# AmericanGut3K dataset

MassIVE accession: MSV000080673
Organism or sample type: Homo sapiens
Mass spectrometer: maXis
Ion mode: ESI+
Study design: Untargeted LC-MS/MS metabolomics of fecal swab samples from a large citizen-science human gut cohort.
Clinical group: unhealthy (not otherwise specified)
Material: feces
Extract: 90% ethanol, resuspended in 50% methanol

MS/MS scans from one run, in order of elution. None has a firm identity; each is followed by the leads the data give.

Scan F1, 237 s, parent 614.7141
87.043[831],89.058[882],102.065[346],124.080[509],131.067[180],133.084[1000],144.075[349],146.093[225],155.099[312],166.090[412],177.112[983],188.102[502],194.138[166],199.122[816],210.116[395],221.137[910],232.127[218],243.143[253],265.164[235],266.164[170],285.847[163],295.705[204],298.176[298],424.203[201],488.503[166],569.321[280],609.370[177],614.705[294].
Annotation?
Small ions: 89.058 C4H9O2+, 87.043 C4H7O2+.

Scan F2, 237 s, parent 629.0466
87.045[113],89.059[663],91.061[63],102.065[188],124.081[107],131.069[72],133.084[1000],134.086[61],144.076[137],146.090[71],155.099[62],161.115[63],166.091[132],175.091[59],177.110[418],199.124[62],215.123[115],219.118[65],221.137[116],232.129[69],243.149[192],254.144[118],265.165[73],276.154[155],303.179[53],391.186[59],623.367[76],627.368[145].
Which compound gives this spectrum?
Small ions: 89.059 C4H9O2+, 87.045 C4H7O2+.

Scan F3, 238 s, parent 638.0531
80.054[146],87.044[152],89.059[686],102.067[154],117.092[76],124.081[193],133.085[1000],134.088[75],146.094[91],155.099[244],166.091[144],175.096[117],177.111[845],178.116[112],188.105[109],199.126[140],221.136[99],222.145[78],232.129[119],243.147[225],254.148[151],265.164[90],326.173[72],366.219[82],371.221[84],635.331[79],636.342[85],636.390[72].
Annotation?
Small ions: 117.092 C6H13O2+, 89.059 C4H9O2+, 87.044 C4H7O2+.

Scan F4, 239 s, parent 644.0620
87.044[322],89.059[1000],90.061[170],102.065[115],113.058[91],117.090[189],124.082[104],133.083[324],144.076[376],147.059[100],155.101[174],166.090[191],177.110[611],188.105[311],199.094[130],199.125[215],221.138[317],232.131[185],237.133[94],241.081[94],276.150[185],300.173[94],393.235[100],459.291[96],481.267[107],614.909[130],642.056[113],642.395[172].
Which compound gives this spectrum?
Small ions: 89.059 C4H9O2+, 87.044 C4H7O2+.

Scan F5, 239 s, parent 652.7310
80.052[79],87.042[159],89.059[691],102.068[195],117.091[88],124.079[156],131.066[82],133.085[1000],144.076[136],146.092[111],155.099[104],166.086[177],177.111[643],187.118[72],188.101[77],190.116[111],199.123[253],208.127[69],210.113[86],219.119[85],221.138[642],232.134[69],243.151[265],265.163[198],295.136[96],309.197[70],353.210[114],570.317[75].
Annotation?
Small ions: 89.059 C4H9O2+.

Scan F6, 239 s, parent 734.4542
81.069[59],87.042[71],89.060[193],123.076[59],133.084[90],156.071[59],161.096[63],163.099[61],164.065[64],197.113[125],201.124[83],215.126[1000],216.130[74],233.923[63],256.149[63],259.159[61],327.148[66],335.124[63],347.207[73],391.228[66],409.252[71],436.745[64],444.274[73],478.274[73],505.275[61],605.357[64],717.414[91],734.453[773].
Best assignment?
Likely formula C33H64O16 ([M+NH4]+, ion C33H68NO16+). This scan alone may not settle the call. (p = 0.85).
Ranked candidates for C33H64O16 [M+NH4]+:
- O=C(O)CCCCCCCC(=O)OCCOCCOCCOCCOCCOCCOCCOCCOCCOCCOCCOCCO (in silico) (16%)
- something else (84%)
Annotated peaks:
- 734.453 = C33H68NO16+ (precursor)
- 444.274 = C19H42NO10+
- 335.124 = C21H19O4+
- 215.126 = C11H19O4+
- 161.096 = C11H13O+
- 133.084 = C6H13O3+
- 89.060 = C4H9O2+
- 87.042 = C4H7O2+
- 81.069 = C6H9+

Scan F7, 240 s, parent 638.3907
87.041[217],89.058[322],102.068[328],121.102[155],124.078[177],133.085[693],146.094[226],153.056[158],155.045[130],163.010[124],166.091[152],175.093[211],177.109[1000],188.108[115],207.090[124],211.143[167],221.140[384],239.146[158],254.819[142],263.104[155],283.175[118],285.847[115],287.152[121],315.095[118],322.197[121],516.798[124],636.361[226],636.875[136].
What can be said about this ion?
Small ions: 121.102 C9H13+, 89.058 C4H9O2+.

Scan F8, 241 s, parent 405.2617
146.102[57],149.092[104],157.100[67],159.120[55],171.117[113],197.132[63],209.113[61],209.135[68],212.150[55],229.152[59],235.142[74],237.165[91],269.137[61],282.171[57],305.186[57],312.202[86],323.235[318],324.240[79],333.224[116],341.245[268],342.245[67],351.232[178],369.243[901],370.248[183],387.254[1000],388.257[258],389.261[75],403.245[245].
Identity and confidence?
Likely formula C24H36O5 ([M+H]+, ion C24H37O5+). Class: Steroids and steroid derivatives. (p = 0.93).
Ranked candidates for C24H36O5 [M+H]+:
- 7beta-hydroxy-3,12-dioxo-5beta-cholan-24-oate, CC(CCC(=O)O)C1CCC2C3C(O)CC4CC(=O)CCC4(C)C3CC(=O)C12C (19%)
- 3alpha-Hydroxy-1,7-dioxo-5beta-cholan-24-oic Acid, CC(CCC(=O)O)C1CCC2C3C(=O)CC4CC(O)CC(=O)C4(C)C3CCC12C (5%)
- 6,7-diketolithocholic acid, CC(CCC(=O)O)C1CCC2C3C(=O)C(=O)C4CC(O)CCC4(C)C3CCC12C (5%)
- 2beta,3beta-Dihydroxy-6-oxo-5alpha-chol-7-en-24-oic acid, CC(CCC(=O)O)C1CCC2C3=CC(=O)C4CC(O)C(O)CC4(C)C3CCC21C (3%)
- something else (68%)
Annotated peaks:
- 387.254 = C24H35O4+ loss of H2O
- 369.243 = C24H33O3+ loss of 2 H2O
- 351.232 = C24H31O2+ loss of 3 H2O
- 341.245 = C23H33O2+ loss of CH2O2 + H2O
- 323.235 = C23H31O+ loss of CH6O4
- 305.186 = C22H25O+
- 269.137 = C14H21O5+
- 209.135 = C9H21O5+
- 197.132 = C15H17+
- 171.117 = C13H15+
- 157.100 = C12H13+

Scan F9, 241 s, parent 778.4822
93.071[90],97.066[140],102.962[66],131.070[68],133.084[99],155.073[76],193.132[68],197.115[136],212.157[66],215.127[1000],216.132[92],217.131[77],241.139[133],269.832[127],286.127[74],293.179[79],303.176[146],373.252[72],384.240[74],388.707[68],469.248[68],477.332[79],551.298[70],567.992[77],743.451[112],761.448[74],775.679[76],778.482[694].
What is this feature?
Likely formula C35H68O17 ([M+NH4]+, ion C35H72NO17+). This scan alone may not settle the call. (p = 0.85).
Ranked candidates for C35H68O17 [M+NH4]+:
- O=C(O)CCCCCCCC(=O)OCCOCCOCCOCCOCCOCCOCCOCCOCCOCCOCCOCCOCCO (in silico) (16%)
- something else (84%)
Annotated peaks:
- 778.482 = C35H72NO17+ (precursor)
- 761.448 = C35H69O17+ loss of NH3
- 373.252 = C27H33O+
- 303.176 = C15H27O6+
- 286.127 = C13H20NO6+
- 215.127 = C11H19O4+
- 197.115 = C11H17O3+
- 133.084 = C6H13O3+
- 131.070 = C6H11O3+
- 97.066 = C6H9O+
- 93.071 = C7H9+

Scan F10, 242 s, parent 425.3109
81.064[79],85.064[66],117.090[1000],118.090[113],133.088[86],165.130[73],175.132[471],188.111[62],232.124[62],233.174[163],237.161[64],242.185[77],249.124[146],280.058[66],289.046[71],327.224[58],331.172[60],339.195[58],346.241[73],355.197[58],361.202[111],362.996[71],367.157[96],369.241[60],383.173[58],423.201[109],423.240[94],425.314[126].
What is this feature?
[M+H]+ of C21H44O8, probably PPG (7), CC(O)COC(C)COC(C)COC(C)COC(C)COC(C)COC(C)CO. (p = 0.82).
Ranked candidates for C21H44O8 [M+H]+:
- PPG (7), CC(O)COC(C)COC(C)COC(C)COC(C)COC(C)COC(C)CO (82%)
- something else (18%)
Annotated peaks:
- 233.174 = C12H25O4+
- 175.132 = C9H19O3+
- 117.090 = C6H13O2+
- 85.064 = C5H9O+

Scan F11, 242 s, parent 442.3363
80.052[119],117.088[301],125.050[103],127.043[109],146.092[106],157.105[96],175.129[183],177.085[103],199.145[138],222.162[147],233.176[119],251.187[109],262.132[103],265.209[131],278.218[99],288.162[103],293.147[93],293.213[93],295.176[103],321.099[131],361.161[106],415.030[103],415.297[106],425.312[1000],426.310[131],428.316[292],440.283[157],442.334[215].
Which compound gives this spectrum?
Best ion formula, uncertain: C21H48NO8+. This scan alone may not settle the call.

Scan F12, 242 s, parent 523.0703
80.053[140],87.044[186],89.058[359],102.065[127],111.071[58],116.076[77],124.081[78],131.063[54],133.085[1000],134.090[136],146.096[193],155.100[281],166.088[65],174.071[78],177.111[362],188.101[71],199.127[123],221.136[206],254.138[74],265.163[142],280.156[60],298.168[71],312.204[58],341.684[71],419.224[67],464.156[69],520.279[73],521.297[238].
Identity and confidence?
Small ions: 89.058 C4H9O2+, 87.044 C4H7O2+.

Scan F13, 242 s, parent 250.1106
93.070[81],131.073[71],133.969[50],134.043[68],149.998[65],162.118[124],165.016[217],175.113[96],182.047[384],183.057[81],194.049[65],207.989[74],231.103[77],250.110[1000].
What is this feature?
Likely formula C11H15N5S ([M+H]+, ion C11H16N5S+). This scan alone may not settle the call. (p = 0.71).
Ranked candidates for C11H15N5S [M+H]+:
- N-(3-methylbut-2-enyl)-2-methylsulfanyl-7H-purin-6-amine, CSc1nc(NCC=C(C)C)c2[nH]cnc2n1 (17%)
- something else (83%)
Annotated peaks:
- 250.110 = C11H16N5S+ (precursor)
- 194.049 = C7H8N5S+ loss of C4H8
- 182.047 = C6H8N5S+ loss of C5H8
- 93.070 = C7H9+

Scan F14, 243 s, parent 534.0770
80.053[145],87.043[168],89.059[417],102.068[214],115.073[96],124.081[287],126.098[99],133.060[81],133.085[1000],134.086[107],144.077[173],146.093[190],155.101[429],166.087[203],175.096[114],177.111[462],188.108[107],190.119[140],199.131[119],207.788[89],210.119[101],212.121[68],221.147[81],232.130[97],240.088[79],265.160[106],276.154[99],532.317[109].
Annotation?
Small ions: 89.059 C4H9O2+, 87.043 C4H7O2+.

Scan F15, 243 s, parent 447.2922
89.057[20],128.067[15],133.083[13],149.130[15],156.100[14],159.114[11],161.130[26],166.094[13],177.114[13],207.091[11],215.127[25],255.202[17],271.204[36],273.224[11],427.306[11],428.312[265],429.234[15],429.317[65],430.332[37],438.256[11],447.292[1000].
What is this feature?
Best ion formula, uncertain: C21H44NaO8+. This ion alone may not settle the call.
